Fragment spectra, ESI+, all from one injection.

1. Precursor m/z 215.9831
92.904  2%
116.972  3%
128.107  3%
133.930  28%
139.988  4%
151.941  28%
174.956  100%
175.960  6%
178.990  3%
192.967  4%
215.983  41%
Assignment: Likely inorganic or metal-containing ion. (p = 0.80). Observed at 6.0 min.

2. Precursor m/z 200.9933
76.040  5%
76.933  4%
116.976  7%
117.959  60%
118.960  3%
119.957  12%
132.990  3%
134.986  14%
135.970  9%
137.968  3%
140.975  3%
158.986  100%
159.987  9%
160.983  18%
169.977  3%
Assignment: Likely inorganic or metal-containing ion. (p = 0.80). Observed at 6.0 min.

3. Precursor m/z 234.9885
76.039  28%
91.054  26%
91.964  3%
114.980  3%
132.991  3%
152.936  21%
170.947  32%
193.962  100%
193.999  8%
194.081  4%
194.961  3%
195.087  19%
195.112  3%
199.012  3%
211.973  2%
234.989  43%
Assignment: Likely inorganic or metal-containing ion. (p = 0.80). Observed at 6.0 min.

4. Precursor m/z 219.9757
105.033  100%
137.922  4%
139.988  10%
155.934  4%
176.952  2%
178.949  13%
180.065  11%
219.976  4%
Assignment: Ranked ion formulas (unconfirmed): C8H8Cl2NS+ 0.15. Observed at 5.9 min.

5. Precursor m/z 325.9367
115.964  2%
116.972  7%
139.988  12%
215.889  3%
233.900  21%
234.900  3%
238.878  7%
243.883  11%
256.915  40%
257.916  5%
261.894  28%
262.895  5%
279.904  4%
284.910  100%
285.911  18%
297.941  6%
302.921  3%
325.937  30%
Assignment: Likely inorganic or metal-containing ion. (p = 0.80). Observed at 6.0 min.

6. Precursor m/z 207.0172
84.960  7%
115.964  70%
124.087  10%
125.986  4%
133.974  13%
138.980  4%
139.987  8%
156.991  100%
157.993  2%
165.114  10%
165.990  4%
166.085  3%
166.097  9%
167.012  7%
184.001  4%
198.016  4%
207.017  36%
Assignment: No confident match or formula. Observed at 6.0 min.

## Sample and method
Instrument: Q Exactive
Study design: Rat plasma and urine were profiled by untargeted LC-MS/MS to study gut microbiome metabolites that are cleared by renal organic anion transporters. The runs include plasma and urine samples from rats, blanks, standard mixes, resuspension solvent and wash runs.
Method: C18 RP-UHPLC, Q Exactive, positive mode
Run type: blank
Tags: Urine, Plasma, metabolomics
